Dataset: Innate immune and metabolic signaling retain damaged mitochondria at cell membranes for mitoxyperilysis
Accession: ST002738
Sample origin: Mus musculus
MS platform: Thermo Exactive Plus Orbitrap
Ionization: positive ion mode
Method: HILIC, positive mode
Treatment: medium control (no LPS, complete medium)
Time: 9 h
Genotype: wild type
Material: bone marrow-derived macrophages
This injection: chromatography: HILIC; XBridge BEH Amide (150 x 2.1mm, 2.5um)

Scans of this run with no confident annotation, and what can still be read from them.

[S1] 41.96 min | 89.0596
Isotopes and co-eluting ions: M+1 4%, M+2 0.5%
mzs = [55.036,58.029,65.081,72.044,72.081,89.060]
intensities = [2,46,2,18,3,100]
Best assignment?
Tentative composition C4H9O2+.

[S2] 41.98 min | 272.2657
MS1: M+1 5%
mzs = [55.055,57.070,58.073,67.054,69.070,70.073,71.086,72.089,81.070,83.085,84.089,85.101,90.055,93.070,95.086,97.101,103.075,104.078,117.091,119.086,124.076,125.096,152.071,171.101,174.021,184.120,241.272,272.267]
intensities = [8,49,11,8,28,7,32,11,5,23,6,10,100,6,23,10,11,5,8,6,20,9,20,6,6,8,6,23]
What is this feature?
Ion C17H35O2+, likely [M+H]+ of C17H34O2; structure open. Class: Fatty Acyls. The selected precursor is its M+1 isotope peak.

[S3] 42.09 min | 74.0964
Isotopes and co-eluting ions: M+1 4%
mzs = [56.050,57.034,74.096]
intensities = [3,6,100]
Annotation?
Tentative composition C4H12N+.

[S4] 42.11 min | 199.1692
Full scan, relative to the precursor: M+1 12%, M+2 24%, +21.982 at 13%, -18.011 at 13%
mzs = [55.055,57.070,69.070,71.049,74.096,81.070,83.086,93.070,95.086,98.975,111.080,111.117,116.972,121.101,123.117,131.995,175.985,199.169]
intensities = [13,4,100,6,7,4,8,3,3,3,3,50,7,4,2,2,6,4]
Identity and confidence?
Ion C12H23O2+, likely [M+H]+ of C12H22O2; structure open.
Peak formulas, by exact mass: 55.055 C4H7+; 69.070 C5H9+; 71.049 C4H7O+; 83.086 C6H11+; 111.117 C8H15+ (C4H8O2 lost); 199.169 C12H23O2+ precursor

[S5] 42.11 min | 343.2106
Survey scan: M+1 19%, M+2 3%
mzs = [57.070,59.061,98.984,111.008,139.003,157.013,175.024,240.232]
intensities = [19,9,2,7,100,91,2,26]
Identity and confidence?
Tentatively tributyl (Z)-prop-1-ene-1,2,3-tricarboxylate, CCCCOC(=O)C=C(CC(=O)OCCCC)C(=O)OCCCC or a related isomer (C18H30O6, [M+H]+). Class: Carboxylic acids and derivatives.
Peak formulas, by exact mass: 57.070 C4H9+; 111.008 C5H3O3+; 157.013 C6H5O5+

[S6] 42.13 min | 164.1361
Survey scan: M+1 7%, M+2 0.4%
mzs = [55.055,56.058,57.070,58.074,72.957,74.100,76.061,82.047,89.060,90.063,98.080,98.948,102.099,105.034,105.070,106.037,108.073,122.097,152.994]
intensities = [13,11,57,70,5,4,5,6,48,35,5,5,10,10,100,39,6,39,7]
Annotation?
Formula: undetermined. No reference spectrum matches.

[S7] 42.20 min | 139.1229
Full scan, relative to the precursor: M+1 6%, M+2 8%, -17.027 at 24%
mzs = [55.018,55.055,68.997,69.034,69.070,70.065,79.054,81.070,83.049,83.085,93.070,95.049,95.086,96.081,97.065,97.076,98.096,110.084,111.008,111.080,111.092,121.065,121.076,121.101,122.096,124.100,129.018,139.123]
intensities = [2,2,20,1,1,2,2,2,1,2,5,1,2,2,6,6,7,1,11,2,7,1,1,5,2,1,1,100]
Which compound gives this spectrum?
Tentative composition C8H15N2+.

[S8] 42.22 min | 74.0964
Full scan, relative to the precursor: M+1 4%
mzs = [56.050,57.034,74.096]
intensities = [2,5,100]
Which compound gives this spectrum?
Tentative composition C4H12N+.

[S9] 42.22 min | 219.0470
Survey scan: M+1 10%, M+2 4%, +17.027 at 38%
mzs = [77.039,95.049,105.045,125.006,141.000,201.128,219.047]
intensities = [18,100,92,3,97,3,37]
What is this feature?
[M+H]+ of C12H10O2S, probably Diphenylsulfone, O=S(=O)(c1ccccc1)c1ccccc1. Class: Benzene and substituted derivatives.
Peak formulas, by exact mass: 77.039 C6H5+ phenyl; 95.049 C6H7O+; 141.000 C6H5O2S+ from *S(=O)(=O)c1ccccc1; 219.047 C12H11O2S+ precursor
Structure candidates for C12H10O2S [M+H]+, most likely first: 89% Diphenylsulfone, O=S(=O)(c1ccccc1)c1ccccc1; 11% none of these

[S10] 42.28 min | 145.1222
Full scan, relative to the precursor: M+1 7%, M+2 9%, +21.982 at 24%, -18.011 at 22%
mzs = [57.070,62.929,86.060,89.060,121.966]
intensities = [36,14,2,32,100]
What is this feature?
Ion C8H17O2+, likely [M+H]+ of C8H16O2; structure open. Some main peaks are unassigned, so the spectrum may be mixed.

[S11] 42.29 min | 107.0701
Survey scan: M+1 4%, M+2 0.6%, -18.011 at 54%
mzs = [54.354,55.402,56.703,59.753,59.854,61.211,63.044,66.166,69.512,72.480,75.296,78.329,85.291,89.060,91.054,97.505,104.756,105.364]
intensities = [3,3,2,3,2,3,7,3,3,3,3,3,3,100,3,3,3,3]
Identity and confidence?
[M+H]+ of C4H10O3, probably Diethylene glycol, OCCOCCO. Class: Organooxygen compounds.
Peak formulas, by exact mass: 63.044 C2H7O2+ (C2H4O lost); 89.060 C4H9O2+ (H2O lost)
Structure candidates for C4H10O3 [M+H]+, most likely first: 71% Diethylene glycol, OCCOCCO; 29% none of these

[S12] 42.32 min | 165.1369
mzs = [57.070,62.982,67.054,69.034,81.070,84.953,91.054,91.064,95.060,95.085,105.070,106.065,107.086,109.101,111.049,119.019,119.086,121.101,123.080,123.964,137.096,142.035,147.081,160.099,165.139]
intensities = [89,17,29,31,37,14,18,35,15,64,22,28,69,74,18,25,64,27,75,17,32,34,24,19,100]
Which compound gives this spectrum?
Low-mass fragments fit 121.101 C9H13+, 119.086 C9H11+, 109.101 C8H13+, 107.086 C8H11+, 106.065 C7H8N+, 105.070 C8H9+, 95.085 C7H11+, 95.060 C5H7N2+, 91.054 C7H7+, 81.070 C6H9+, 67.054 C5H7+, 57.070 C4H9+. Often a marker: 91.054 (benzyl or tropylium); isomers are possible. Formula: undetermined. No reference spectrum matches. The spectrum may be mixed.

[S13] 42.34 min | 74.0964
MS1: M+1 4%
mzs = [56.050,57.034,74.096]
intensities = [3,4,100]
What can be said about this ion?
Tentative composition C4H12N+.

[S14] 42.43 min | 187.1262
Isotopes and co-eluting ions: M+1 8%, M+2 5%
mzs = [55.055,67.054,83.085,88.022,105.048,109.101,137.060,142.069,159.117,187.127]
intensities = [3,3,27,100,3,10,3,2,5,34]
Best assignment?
[M+H]+ of C9H18N2S, probably 3-cyclohexyl-1,1-dimethylthiourea, CN(C)C(=S)NC1CCCCC1.
Peak formulas, by exact mass: 83.085 C6H11+ from *C1CCCCC1; 88.022 C3H6NS+ (C6H13N lost); 109.101 C8H13+ (CH6N2S lost); 187.127 C9H19N2S+ precursor
Structure candidates for C9H18N2S [M+H]+, most likely first: 74% 3-cyclohexyl-1,1-dimethylthiourea, CN(C)C(=S)NC1CCCCC1; 26% none of these

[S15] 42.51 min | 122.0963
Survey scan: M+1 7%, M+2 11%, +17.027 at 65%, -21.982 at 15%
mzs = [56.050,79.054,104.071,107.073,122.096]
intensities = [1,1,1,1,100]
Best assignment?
Ion C8H12N+, likely [M+H]+ of C8H11N; structure open.
Peak formulas, by exact mass: 56.050 C3H6N+ (C5H6 lost); 79.054 C6H7+ (C2H5N lost); 107.073 C7H9N+•; 122.096 C8H12N+ precursor
Structure candidates for C8H11N [M+H]+, most likely first: 33% 3,5-Xylidine, Cc1cc(C)cc(N)c1; 10% 2,4,6-Trimethylpyridine, Cc1cc(C)nc(C)c1; 6% 2,5-Xylidine, Cc1ccc(C)c(N)c1; 51% none of these

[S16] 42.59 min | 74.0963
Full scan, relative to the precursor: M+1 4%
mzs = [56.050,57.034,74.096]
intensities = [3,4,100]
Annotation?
Tentative composition C4H12N+.

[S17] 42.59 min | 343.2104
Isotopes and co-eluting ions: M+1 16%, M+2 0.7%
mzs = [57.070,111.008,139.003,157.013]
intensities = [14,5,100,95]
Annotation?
Tentatively tributyl (Z)-prop-1-ene-1,2,3-tricarboxylate, CCCCOC(=O)C=C(CC(=O)OCCCC)C(=O)OCCCC or a related isomer (C18H30O6, [M+H]+). Class: Carboxylic acids and derivatives.
Peak formulas, by exact mass: 57.070 C4H9+; 111.008 C5H3O3+; 157.013 C6H5O5+

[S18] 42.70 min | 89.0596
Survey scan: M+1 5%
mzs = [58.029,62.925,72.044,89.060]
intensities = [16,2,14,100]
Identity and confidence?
Tentative composition C4H9O2+.

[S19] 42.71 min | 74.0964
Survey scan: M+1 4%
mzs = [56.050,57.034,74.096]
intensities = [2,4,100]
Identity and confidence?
Tentative composition C4H12N+.
